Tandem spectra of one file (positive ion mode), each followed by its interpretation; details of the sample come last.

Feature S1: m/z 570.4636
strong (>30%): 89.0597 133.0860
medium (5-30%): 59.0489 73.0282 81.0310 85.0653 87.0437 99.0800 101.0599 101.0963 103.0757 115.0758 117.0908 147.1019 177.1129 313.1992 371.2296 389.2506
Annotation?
Likely formula C29H60O9 ([M+NH4]+, ion C29H64NO9+). Class: Organooxygen compounds. This scan alone may not settle the call. (p = 0.88). Retention time: 2725 s.
Candidates for C29H60O9 [M+NH4]+, with the chance of each: CCCCCCCCCCCC(C)OCCOCCOCCOCCOCCOCCOCCOCCO 0.21; CCCCCCCCCCCCCOCCOCCOCCOCCOCCOCCOCCOCCO 0.11; CCCCCCCCCCC(CC)OCCOCCOCCOCCOCCOCCOCCOCCO (in silico) 0.03; CCCCCCC(CCCCCC)OCCOCCOCCOCCOCCOCCOCCOCCO (in silico) 0.03; none of these 0.62
Assigned peaks: m/z 59.0489 C3H7O+; m/z 73.0282 C3H5O2+; m/z 85.0653 C5H9O+; m/z 87.0437 C4H7O2+; m/z 89.0597 C4H9O2+; m/z 99.0800 C6H11O+; m/z 101.0599 C5H9O2+; m/z 101.0963 C6H13O+; m/z 103.0757 C5H11O2+; m/z 115.0758 C6H11O2+; m/z 117.0908 C6H13O2+; m/z 133.0860 C6H13O3+; m/z 147.1019 C7H15O3+; m/z 177.1129 C8H17O4+; m/z 313.1992 C17H29O5+; m/z 371.2296 C16H35O9+

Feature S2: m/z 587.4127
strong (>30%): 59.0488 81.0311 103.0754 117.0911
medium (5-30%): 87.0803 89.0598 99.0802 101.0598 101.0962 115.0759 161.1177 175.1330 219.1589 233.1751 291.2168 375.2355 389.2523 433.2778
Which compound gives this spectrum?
Low-mass fragments fit 115.0759 C6H11O2+, 89.0598 C4H9O2+, 59.0488 C3H7O+. No confident formula. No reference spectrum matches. Retention time: 2717 s.

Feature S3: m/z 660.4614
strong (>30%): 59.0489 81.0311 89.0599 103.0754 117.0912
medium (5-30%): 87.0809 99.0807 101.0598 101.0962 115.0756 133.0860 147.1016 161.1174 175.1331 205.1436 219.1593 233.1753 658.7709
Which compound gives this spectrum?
Low-mass fragments fit 89.0599 C4H9O2+, 87.0809 C5H11O+, 59.0489 C3H7O+. No confident formula. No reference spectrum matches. Retention time: 2728 s.

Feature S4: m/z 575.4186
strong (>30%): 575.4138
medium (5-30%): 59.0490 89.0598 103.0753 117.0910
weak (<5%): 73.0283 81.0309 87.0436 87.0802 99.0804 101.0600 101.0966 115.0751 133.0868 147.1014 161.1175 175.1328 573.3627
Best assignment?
Low-mass fragments fit 133.0868 C6H13O3+, 101.0966 C6H13O+, 89.0598 C4H9O2+, 87.0436 C4H7O2+, 73.0283 C3H5O2+, 59.0490 C3H7O+. Ranked ion formulas (unconfirmed): C31H59O9+ (92% of fragment height). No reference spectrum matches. Retention time: 2723 s.

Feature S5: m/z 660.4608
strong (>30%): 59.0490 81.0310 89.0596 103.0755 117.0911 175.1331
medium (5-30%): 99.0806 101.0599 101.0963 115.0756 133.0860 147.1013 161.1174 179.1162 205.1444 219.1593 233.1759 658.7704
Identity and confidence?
Low-mass fragments fit 89.0596 C4H9O2+, 59.0490 C3H7O+. No confident formula. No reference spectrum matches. Retention time: 2726 s.

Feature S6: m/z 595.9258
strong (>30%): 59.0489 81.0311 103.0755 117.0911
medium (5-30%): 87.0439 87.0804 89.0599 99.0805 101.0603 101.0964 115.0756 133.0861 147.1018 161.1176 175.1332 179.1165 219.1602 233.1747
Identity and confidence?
Low-mass fragments fit 101.0603 C5H9O2+, 89.0599 C4H9O2+, 87.0439 C4H7O2+, 59.0489 C3H7O+. No confident formula. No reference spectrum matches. Retention time: 2723 s.

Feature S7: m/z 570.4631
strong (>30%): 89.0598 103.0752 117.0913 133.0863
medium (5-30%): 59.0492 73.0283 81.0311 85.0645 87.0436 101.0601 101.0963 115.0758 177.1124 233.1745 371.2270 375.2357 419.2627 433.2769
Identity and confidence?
Likely formula C29H60O9 ([M+NH4]+, ion C29H64NO9+). This scan alone may not settle the call. (p = 0.86). Retention time: 2728 s.
Candidates for C29H60O9 [M+NH4]+, with the chance of each: CCCCCCCCCCCC(C)OCCOCCOCCOCCOCCOCCOCCOCCO 0.21; CCCCCCCCCCCCCOCCOCCOCCOCCOCCOCCOCCOCCO 0.11; CCCCCCCCCCC(CC)OCCOCCOCCOCCOCCOCCOCCOCCO (in silico) 0.03; CCCCCCC(CCCCCC)OCCOCCOCCOCCOCCOCCOCCOCCO (in silico) 0.03; none of these 0.62
Assigned peaks: m/z 59.0492 C3H7O+; m/z 73.0283 C3H5O2+; m/z 85.0645 C5H9O+; m/z 87.0436 C4H7O2+; m/z 89.0598 C4H9O2+; m/z 101.0601 C5H9O2+; m/z 101.0963 C6H13O+; m/z 103.0752 C5H11O2+; m/z 115.0758 C6H11O2+; m/z 117.0913 C6H13O2+; m/z 133.0863 C6H13O3+; m/z 177.1124 C8H17O4+; m/z 233.1745 C12H25O4+; m/z 371.2270 C16H35O9+

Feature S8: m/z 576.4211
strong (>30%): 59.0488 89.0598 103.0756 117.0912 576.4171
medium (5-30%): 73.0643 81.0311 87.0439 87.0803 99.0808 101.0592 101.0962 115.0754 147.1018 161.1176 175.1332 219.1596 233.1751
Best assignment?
Low-mass fragments fit 89.0598 C4H9O2+, 87.0439 C4H7O2+, 59.0488 C3H7O+. No confident formula. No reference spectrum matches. Retention time: 2720 s.

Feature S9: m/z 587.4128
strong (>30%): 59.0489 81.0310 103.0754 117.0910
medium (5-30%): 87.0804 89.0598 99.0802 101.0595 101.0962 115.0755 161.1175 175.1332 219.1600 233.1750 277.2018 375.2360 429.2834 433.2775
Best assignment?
Low-mass fragments fit 89.0598 C4H9O2+, 59.0489 C3H7O+. No confident formula. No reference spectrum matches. Retention time: 2716 s.

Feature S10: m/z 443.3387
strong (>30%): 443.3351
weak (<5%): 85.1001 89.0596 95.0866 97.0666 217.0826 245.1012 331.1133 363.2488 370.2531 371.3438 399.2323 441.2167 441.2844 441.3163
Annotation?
Low-mass fragments fit 95.0866 C7H11+, 89.0596 C4H9O2+, 85.1001 C6H13+. No confident formula. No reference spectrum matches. Retention time: 2725 s.

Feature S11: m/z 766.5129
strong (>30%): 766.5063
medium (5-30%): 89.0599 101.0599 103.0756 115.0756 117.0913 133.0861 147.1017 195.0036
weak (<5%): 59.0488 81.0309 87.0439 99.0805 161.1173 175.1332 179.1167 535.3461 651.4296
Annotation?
Low-mass fragments fit 89.0599 C4H9O2+, 87.0439 C4H7O2+, 59.0488 C3H7O+. No confident formula. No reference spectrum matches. Retention time: 2722 s.

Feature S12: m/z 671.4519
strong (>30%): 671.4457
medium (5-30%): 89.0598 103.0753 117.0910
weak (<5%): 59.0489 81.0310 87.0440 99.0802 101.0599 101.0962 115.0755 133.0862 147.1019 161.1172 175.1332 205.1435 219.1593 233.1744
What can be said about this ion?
Low-mass fragments fit 89.0598 C4H9O2+, 87.0440 C4H7O2+, 59.0489 C3H7O+. No confident formula. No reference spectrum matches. Retention time: 2715 s.

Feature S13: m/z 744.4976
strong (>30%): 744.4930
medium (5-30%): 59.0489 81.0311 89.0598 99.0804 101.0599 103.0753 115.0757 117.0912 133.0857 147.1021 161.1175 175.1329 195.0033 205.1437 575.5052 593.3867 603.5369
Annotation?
Low-mass fragments fit 89.0598 C4H9O2+, 59.0489 C3H7O+. No confident formula. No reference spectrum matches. Retention time: 2731 s.

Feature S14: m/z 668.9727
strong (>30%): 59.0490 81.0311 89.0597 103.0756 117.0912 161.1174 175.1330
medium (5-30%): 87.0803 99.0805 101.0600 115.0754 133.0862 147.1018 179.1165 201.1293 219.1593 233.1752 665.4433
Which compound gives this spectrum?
Low-mass fragments fit 89.0597 C4H9O2+, 59.0490 C3H7O+. No confident formula. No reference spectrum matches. Retention time: 2731 s.

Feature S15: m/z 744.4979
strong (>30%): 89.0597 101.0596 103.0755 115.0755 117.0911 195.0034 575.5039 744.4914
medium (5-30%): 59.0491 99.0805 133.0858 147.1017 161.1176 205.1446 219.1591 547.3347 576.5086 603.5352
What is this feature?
Low-mass fragments fit 89.0597 C4H9O2+, 59.0491 C3H7O+. No confident formula. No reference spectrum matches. Retention time: 2711 s.

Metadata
Sample origin: Nocardia
Mass spectrometer: maXis
Preparation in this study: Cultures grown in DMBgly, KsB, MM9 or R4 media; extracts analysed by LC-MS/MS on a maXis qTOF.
Sample metadata: strain: IFM0406; medium: MM9
Project: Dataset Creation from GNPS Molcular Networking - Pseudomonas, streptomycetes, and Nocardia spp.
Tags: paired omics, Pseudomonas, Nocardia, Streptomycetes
